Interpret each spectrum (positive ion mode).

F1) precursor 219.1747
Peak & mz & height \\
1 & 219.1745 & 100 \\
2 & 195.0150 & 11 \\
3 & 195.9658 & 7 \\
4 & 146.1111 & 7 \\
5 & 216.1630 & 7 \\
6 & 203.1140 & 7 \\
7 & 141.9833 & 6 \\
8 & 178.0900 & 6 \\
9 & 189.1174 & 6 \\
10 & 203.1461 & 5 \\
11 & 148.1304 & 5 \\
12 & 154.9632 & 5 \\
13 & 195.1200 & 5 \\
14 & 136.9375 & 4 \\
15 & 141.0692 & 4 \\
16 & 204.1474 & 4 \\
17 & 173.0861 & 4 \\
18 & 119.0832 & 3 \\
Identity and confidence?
Tentative composition C15H23O+. The call may need more than this one scan. Retention 521 s.

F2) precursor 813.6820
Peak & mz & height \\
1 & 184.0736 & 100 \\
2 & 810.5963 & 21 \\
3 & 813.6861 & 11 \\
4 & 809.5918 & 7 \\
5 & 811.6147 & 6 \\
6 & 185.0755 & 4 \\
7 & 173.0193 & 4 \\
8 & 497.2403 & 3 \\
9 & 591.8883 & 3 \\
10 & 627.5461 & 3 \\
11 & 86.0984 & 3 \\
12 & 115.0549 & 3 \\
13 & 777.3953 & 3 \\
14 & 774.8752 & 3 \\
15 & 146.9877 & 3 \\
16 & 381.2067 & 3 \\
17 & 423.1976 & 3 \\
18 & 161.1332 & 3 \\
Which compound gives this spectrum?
Likely formula C47H93N2O6P ([M+H]+, ion C47H94N2O6P+). Estimated probability 0.89. Retention 543 s.
Assigned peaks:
  184.0736 C5H15NO4P+
  813.6861 precursor

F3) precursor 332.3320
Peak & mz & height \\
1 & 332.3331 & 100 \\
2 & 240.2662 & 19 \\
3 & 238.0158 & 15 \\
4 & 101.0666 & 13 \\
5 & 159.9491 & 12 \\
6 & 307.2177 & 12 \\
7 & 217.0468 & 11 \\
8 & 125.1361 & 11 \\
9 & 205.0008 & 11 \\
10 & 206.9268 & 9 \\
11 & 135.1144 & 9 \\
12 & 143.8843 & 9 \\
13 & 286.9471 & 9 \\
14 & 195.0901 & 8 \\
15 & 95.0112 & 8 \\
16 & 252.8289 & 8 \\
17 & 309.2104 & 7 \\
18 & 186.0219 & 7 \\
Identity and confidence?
Tentative composition C23H42N+. Retention 549 s.

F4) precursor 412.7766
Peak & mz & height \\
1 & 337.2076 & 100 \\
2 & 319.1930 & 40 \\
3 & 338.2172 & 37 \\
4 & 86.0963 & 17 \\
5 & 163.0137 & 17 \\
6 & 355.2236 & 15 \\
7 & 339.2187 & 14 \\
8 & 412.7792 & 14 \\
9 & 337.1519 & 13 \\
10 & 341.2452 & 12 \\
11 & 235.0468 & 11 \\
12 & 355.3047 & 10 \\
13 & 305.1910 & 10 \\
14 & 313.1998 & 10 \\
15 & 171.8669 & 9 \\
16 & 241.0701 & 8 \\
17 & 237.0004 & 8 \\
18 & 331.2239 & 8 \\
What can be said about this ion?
No confident formula. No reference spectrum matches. Retention 559 s.

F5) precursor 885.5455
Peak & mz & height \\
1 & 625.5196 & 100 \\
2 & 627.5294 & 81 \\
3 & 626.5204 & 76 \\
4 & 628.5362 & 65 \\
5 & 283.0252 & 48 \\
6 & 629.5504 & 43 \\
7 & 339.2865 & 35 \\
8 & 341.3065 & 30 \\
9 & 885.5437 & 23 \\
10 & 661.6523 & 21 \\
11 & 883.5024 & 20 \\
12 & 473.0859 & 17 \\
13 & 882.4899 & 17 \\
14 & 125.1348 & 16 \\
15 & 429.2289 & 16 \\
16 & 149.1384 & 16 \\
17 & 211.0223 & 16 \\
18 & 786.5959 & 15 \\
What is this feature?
A weak lead: PI 38:5, C47H81O13P, [M+H]+. This scan alone may not settle the call. Estimated probability 0.65. Retention 574 s.
Assigned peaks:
  341.3065 C21H41O3+
  885.5437 precursor

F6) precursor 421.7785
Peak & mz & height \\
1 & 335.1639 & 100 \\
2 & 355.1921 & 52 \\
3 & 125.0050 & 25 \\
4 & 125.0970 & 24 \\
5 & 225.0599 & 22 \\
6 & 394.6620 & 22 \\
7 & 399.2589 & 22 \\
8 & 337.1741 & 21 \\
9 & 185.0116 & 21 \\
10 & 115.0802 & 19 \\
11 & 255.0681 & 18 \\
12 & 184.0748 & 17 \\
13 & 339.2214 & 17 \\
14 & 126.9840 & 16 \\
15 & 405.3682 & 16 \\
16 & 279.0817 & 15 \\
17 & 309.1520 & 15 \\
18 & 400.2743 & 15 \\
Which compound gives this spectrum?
No confident formula. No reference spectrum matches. Retention 578 s.

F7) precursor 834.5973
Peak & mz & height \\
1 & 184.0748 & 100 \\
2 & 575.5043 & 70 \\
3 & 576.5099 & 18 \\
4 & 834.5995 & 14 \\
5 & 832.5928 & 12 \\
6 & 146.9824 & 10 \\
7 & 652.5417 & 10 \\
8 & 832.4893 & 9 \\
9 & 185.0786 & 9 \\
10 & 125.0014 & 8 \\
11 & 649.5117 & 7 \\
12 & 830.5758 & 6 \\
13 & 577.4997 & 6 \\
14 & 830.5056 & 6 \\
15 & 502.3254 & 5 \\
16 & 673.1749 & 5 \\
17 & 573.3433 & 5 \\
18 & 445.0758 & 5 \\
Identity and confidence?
A weak lead: PC 40:6, C48H84NO8P, [M+H]+. Estimated probability 0.57. Retention 580 s.
Assigned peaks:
  125.0014 C2H6O4P+
  184.0748 C5H15NO4P+
  575.5043 C37H67O4+

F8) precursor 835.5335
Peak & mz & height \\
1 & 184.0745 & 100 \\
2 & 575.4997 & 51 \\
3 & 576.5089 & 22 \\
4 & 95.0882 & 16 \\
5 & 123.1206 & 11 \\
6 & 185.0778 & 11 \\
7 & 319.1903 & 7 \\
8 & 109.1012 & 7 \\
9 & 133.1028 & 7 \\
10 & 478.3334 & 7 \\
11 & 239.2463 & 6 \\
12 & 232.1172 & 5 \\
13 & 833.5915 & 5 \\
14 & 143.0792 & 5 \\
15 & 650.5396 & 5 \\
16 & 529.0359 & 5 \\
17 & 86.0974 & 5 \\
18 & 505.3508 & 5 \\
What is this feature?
No confident formula. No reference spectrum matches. Retention 592 s.

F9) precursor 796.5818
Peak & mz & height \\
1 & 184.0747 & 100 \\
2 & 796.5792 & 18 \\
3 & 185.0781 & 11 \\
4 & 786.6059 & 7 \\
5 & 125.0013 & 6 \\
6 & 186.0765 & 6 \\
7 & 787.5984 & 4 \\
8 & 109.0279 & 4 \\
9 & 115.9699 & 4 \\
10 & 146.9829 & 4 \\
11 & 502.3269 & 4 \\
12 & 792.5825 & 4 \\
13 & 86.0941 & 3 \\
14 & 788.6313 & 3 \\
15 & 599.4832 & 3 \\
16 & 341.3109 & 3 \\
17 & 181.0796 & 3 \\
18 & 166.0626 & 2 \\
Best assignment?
Tentative composition C45H83NO8P+. Retention 593 s.
Assigned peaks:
  125.0013 C2H6O4P+
  184.0747 C5H15NO4P+

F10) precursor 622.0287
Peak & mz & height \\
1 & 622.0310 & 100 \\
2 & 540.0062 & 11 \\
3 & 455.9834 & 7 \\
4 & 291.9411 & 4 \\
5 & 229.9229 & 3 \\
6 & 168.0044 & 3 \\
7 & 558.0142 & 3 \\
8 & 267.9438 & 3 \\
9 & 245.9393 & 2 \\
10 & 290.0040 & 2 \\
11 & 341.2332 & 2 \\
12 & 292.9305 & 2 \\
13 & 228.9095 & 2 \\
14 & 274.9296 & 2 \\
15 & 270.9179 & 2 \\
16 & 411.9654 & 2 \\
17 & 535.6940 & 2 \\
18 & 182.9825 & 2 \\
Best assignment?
Precursor loses CH2O2 + H2O to 558.0142. No confident formula. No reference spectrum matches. Retention 596 s.

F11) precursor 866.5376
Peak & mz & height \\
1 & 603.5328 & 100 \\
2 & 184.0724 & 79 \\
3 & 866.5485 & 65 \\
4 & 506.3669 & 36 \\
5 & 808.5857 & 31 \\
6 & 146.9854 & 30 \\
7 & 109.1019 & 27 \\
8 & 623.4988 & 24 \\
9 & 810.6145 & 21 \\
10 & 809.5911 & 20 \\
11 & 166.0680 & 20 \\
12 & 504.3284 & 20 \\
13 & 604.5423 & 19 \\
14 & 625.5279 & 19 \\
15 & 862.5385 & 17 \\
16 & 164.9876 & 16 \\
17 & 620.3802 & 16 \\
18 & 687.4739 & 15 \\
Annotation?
No confident formula. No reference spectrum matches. Retention 605 s.

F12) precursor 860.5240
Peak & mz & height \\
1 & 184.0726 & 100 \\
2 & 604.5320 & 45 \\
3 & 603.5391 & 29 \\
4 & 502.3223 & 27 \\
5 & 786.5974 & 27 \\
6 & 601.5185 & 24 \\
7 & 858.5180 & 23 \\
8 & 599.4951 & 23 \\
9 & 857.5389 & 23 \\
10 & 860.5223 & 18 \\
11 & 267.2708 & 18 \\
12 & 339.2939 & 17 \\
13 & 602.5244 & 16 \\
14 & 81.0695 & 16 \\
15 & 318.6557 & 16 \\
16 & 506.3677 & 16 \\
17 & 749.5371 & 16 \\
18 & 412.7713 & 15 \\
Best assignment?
No confident formula. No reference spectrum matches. Retention 622 s.

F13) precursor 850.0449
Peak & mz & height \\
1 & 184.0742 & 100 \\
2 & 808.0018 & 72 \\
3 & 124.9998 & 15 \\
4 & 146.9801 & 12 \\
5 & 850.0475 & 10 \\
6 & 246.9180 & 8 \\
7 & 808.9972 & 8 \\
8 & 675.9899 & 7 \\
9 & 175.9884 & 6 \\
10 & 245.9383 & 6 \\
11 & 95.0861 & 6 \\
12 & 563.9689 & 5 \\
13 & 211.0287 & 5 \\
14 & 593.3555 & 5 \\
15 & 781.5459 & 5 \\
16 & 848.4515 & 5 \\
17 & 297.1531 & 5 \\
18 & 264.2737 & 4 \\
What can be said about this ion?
Precursor loses C3H6 to 808.0018. No confident formula. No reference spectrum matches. Retention 627 s.

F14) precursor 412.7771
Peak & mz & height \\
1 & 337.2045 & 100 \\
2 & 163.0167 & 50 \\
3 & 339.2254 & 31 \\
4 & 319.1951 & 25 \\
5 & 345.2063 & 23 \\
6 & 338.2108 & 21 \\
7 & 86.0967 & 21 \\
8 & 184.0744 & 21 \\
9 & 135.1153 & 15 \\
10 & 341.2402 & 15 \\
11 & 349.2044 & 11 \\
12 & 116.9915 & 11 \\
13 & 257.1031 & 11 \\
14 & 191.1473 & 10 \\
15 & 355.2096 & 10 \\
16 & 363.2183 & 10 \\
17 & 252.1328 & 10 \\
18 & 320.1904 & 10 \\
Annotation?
No confident formula. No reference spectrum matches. Retention 628 s.

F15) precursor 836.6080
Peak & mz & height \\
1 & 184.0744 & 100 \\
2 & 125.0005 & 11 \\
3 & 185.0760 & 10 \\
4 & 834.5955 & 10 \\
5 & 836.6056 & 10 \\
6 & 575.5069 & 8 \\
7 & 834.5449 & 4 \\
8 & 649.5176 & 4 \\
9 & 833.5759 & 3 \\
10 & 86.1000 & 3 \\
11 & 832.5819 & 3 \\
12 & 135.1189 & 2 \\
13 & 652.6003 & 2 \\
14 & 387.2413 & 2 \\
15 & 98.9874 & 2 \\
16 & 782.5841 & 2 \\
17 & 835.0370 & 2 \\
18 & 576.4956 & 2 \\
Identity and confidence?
A weak lead: PC 40:6, C48H84NO8P, [M+H]+. What was isolated is the M+2 isotope of that ion. Estimated probability 0.57. Retention 629 s.

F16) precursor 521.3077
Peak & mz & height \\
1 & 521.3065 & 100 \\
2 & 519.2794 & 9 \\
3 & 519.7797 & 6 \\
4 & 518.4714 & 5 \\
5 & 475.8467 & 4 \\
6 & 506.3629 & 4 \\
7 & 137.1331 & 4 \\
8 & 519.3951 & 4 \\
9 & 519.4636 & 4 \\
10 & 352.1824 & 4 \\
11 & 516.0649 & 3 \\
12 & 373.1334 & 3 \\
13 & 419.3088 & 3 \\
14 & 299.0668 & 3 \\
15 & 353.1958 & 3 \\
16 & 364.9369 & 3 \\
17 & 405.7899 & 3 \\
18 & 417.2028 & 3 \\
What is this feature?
No confident formula. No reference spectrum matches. Retention 758 s.

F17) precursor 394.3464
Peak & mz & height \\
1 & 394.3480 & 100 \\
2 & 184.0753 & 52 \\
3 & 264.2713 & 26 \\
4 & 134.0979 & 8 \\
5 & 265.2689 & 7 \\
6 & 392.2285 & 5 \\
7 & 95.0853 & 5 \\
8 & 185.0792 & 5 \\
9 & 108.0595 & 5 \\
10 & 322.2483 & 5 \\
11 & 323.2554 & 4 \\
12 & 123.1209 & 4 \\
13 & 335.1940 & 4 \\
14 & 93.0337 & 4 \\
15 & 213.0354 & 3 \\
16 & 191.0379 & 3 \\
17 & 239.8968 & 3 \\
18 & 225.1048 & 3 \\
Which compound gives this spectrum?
No confident formula. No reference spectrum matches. Retention 772 s.

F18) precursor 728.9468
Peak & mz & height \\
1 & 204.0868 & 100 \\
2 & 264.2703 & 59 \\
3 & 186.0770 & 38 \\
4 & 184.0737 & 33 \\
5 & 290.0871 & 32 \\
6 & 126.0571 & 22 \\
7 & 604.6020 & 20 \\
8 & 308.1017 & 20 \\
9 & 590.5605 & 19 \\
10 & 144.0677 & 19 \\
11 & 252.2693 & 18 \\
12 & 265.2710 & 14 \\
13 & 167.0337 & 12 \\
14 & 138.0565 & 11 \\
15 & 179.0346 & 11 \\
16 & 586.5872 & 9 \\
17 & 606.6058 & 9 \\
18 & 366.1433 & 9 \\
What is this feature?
No confident formula. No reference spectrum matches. Retention 796 s.

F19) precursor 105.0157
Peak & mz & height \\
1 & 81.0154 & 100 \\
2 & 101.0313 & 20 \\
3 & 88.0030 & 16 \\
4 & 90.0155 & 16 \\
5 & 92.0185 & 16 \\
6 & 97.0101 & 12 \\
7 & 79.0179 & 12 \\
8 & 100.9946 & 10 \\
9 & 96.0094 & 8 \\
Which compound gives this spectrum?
No confident formula. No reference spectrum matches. Retention 815 s.

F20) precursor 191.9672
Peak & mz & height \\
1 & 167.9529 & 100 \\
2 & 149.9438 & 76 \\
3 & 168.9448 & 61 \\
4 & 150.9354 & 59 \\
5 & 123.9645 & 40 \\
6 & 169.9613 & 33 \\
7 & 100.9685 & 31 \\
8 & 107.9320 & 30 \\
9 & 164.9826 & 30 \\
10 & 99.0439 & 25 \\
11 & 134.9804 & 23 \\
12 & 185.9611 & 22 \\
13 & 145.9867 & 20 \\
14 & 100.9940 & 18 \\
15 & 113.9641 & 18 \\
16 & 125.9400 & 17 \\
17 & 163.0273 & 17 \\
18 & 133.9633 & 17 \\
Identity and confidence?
Reads as inorganic or metal-containing ion. Estimated probability 0.65. Retention 840 s.

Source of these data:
MS platform: maXis 4G
Sample: run type: blank
Title: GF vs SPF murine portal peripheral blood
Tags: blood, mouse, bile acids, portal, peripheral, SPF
